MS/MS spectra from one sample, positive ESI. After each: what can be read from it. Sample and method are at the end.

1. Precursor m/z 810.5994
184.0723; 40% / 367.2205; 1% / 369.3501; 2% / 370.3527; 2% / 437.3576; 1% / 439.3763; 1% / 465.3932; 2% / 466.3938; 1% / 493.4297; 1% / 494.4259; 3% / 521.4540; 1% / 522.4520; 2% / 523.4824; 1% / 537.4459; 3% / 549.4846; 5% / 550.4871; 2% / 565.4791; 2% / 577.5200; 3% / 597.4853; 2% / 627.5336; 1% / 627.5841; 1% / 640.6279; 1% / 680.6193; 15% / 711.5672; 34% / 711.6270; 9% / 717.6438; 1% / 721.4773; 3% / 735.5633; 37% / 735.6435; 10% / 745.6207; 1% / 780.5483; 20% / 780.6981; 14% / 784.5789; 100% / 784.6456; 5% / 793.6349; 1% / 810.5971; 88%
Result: Ion C46H85NO8P+, likely [M+H]+ of C46H84NO8P; structure open. Class: Glycerophospholipids. Retention 553 s.
Peak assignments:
- 810.5971: C46H85NO8P+ (precursor)
- 784.5789: C44H83NO8P+ (C2H2 lost)
- 780.5483: C44H79NO8P+ (C2H6 lost)
- 711.5672: C42H80O6P+ (C4H5NO2 lost)
- 680.6193: C42H82NO5+ (C4H3O3P lost)
- 549.4846: C35H65O4+
- 184.0723: C5H15NO4P+

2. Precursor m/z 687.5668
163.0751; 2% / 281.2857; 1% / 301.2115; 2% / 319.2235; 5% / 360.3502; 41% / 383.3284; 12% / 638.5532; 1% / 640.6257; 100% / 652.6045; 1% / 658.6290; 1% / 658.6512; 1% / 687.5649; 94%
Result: Ion formula probably C45H76NaO3+. Some main peaks are unassigned, so the spectrum may be mixed. Retention 555 s.

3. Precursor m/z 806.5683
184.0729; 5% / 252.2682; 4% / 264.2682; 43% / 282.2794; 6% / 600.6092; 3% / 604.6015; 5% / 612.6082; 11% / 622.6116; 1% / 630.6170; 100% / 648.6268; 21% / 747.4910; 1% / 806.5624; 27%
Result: Ion formula probably C46H81NO8P+. Retention 509 s.

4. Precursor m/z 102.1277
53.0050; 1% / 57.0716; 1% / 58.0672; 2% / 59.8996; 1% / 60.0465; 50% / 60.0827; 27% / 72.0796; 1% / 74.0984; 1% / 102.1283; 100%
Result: Ion formula probably C6H16N+. Retention 678 s.

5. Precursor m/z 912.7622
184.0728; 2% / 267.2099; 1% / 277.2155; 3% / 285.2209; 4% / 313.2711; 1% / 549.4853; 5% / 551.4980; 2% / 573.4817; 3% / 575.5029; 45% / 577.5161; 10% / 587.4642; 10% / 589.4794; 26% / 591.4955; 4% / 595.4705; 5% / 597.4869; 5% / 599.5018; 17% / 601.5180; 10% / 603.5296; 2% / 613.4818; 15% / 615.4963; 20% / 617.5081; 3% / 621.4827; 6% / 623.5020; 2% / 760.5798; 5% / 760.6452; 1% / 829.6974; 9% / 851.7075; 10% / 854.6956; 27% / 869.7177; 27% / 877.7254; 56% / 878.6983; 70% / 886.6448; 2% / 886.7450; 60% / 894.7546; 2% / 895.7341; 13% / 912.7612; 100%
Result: Ion formula probably C57H102NO7+. This scan alone may not settle the call. Retention 551 s.
Peak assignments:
- 912.7612: C57H102NO7+ (precursor)
- 895.7341: C57H99O7+ (NH3 lost)
- 886.7450: C55H100NO7+ (C2H2 lost)
- 877.7254: C57H97O6+ (H2O + NH3 lost)
- 869.7177: C55H97O7+ (C2H5N lost)
- 854.6956: C54H94O7+•
- 851.7075: C55H95O6+ (C2H7NO lost)
- 829.6974: C55H91NO4+•
- 615.4963: C39H67O5+
- 613.4818: C39H65O5+
- 601.5180: C39H69O4+
- 599.5018: C39H67O4+
- 597.4869: C39H65O4+
- 595.4705: C39H63O4+
- 591.4955: C37H67O5+
- 589.4794: C37H65O5+
- 587.4642: C37H63O5+
- 577.5161: C37H69O4+
- 575.5029: C37H67O4+
- 549.4853: C35H65O4+
- 285.2209: C20H29O+
- 277.2155: C18H29O2+

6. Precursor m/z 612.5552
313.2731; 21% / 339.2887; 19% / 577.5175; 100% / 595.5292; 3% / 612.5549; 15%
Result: Ion C37H74NO5+, likely [M+NH4]+ of C37H70O5; structure open. Class: Glycerolipids. Retention 487 s.
Peak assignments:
- 612.5549: C37H74NO5+ (precursor)
- 577.5175: C37H69O4+ (H2O + NH3 lost)
- 339.2887: C21H39O3+
- 313.2731: C19H37O3+

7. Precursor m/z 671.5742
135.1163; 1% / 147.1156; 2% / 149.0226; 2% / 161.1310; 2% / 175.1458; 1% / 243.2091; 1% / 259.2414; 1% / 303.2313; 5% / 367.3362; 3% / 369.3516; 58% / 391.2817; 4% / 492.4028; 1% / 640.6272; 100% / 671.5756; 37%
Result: Composition C47H75O2+; not identified further. Some main peaks are unassigned, so the spectrum may be mixed. Retention 552 s.

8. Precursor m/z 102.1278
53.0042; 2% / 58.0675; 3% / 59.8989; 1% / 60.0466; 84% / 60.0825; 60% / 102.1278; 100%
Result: Ion formula probably C6H16N+. Some main peaks are unassigned, so the spectrum may be mixed. Retention 536 s.

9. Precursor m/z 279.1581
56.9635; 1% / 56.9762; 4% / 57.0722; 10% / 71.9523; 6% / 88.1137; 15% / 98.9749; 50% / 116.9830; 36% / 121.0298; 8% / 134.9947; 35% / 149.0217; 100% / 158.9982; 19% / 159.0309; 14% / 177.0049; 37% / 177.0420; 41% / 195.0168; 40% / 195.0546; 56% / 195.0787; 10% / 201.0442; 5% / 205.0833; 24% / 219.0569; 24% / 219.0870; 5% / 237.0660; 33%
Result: Composition C16H23O4+; not identified further. Some main peaks are unassigned, so the spectrum may be mixed. Retention 547 s.

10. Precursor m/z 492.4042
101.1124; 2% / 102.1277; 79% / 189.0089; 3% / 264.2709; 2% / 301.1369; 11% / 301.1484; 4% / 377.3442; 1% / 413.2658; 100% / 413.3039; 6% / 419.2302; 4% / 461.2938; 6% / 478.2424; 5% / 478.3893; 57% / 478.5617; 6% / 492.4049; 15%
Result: Ion formula probably C30H54NO4+. This scan alone may not settle the call. Retention 534 s.
Peak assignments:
- 492.4049: C30H54NO4+ (precursor)
- 478.3893: C29H52NO4+ (CH2 lost)
- 102.1277: C6H16N+

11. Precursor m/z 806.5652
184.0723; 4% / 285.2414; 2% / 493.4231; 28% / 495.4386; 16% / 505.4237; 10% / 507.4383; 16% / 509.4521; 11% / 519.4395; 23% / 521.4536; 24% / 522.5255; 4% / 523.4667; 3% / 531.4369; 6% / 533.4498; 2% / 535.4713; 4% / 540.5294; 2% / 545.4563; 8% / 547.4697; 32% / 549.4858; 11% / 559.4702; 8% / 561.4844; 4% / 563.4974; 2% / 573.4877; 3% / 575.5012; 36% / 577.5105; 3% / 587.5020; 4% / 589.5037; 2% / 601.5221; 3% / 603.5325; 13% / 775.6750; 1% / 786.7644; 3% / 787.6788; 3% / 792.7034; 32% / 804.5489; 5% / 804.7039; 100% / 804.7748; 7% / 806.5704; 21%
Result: Ion formula probably C46H81NO8P+. Class: Glycerophospholipids. This scan alone may not settle the call. Retention 592 s.
Peak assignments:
- 806.5704: C46H81NO8P+ (precursor)
- 603.5325: C39H71O4+
- 587.5020: C38H67O4+
- 575.5012: C37H67O4+
- 561.4844: C36H65O4+
- 559.4702: C36H63O4+
- 549.4858: C35H65O4+
- 547.4697: C35H63O4+
- 545.4563: C35H61O4+
- 531.4369: C34H59O4+
- 522.5255: C34H68NO2+
- 521.4536: C33H61O4+
- 519.4395: C33H59O4+
- 509.4521: C32H61O4+
- 507.4383: C32H59O4+
- 505.4237: C32H57O4+
- 495.4386: C31H59O4+
- 493.4231: C31H57O4+
- 184.0723: C5H15NO4P+

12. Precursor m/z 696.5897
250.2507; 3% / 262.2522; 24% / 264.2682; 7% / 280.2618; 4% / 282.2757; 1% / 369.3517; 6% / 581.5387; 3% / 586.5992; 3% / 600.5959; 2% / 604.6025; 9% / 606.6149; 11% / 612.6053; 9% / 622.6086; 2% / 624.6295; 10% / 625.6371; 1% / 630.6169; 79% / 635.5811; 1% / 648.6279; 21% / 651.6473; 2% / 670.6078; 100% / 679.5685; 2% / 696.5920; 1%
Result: Composition C45H78NO4+; not identified further. This scan alone may not settle the call. Some main peaks are unassigned, so the spectrum may be mixed. Retention 519 s.

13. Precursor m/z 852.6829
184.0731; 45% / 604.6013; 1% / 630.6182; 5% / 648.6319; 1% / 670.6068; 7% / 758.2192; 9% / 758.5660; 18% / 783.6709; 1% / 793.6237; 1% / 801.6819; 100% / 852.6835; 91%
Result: Ion formula probably C50H95NO7P+. This scan alone may not settle the call. Retention 520 s.

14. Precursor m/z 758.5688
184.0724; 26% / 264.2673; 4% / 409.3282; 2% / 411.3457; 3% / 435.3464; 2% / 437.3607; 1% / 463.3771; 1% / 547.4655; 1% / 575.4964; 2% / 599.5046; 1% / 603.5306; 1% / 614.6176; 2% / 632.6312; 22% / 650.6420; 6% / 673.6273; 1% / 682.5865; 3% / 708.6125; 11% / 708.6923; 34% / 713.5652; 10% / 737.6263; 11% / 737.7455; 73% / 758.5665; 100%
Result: Ion C42H81NO8P+, likely [M+H]+ of C42H80NO8P; structure open. Some main peaks are unassigned, so the spectrum may be mixed. Retention 538 s.

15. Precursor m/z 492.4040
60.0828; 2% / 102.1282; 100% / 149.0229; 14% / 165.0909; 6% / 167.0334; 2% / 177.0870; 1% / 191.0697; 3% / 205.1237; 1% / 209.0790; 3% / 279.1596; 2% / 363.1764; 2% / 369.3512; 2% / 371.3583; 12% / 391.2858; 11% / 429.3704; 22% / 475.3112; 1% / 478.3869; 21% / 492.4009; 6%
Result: Ion formula probably C30H54NO4+. This scan alone may not settle the call. Retention 663 s.
Peak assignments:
- 492.4009: C30H54NO4+ (precursor)
- 478.3869: C29H52NO4+ (CH2 lost)
- 429.3704: C29H49O2+ (CH5NO2 lost)
- 391.2858: C24H39O4+ (C6H15N lost)
- 165.0909: C10H13O2+
- 149.0229: C8H5O3+
- 102.1282: C6H16N+

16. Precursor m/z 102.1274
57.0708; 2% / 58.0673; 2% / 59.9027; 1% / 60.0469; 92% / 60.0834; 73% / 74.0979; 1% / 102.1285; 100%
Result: Ion formula probably C6H16N+. Some main peaks are unassigned, so the spectrum may be mixed. Retention 510 s.

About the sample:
Sample metadata: run type: pooled QC
Title: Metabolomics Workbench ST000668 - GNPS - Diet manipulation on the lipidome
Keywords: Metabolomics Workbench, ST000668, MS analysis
